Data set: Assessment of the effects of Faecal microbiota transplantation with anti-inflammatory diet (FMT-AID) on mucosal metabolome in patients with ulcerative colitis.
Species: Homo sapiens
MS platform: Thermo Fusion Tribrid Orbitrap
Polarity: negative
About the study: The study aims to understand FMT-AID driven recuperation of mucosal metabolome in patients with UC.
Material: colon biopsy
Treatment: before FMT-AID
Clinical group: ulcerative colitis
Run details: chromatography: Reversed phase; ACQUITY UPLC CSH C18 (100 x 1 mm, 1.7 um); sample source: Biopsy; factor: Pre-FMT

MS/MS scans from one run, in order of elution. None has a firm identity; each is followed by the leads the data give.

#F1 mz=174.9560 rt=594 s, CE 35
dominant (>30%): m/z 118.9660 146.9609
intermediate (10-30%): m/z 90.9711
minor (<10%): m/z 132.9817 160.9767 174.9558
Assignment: Probably not a sample metabolite as such: calcium adduct ion, CaC3H3O6-.

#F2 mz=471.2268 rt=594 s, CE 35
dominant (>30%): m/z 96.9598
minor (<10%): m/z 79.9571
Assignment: The ion is C23H36ClN2O6-. This scan alone may not settle the call. The spectrum may be mixed.

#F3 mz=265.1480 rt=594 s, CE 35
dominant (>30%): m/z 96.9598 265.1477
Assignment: [M-H]- of C12H26O4S; probably Dodecyl sulfate, CCCCCCCCCCCCOS(=O)(=O)O or a near isomer. Class: Organic sulfuric acids and derivatives.
Chance of each structure for C12H26O4S [M-H]-: 0.71 Dodecyl sulfate, CCCCCCCCCCCCOS(=O)(=O)O; 0.29 other
Fragment ions: 96.9598 HO4S-; 265.1477 C12H25O4S- (precursor)

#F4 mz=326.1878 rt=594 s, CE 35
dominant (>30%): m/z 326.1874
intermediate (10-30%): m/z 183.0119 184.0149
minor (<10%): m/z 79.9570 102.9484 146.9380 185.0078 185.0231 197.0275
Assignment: C18H29O3S-; most likely C18H30O3S as [M-H]-. No structure assigned. Class: Benzene and substituted derivatives. The selected precursor is its M+1 isotope peak.

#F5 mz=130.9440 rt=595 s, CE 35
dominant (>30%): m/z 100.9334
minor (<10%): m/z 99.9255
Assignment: Likely inorganic or metal-containing ion.

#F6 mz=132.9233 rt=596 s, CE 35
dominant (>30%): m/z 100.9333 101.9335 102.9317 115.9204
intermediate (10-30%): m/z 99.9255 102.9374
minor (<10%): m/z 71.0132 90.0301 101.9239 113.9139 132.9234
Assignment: Likely inorganic or metal-containing ion.

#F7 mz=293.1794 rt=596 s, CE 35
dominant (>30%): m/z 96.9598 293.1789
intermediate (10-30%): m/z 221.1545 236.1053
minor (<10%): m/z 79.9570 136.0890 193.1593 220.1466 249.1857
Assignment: Tentatively Myristyl sulfate, CCCCCCCCCCCCCCOS(=O)(=O)O or a related isomer (C14H30O4S, [M-H]-). Class: Organic sulfuric acids and derivatives.
Chance of each structure for C14H30O4S [M-H]-: 0.50 Myristyl sulfate, CCCCCCCCCCCCCCOS(=O)(=O)O; 0.11 sodium-tetradecyl-sulfate, CCCCC(CC)CCC(CC(C)C)OS(=O)(=O)O; 0.39 other
Fragment ions: 96.9598 HO4S-; 193.1593 C13H21O-; 221.1545 C14H21O2- loss of H8O2S; 293.1789 C14H29O4S- (precursor)

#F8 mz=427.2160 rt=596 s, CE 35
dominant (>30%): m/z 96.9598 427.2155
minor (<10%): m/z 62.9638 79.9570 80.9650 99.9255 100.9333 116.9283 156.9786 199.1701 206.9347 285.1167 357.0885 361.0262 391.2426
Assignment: Formula candidates: C22H35O6S- 0.64. Top candidate: [M-H]- of C22H36O6S. If C22H35O6S-: fragments: 199.1701 C12H23O2-, 96.9598 HO4S-.
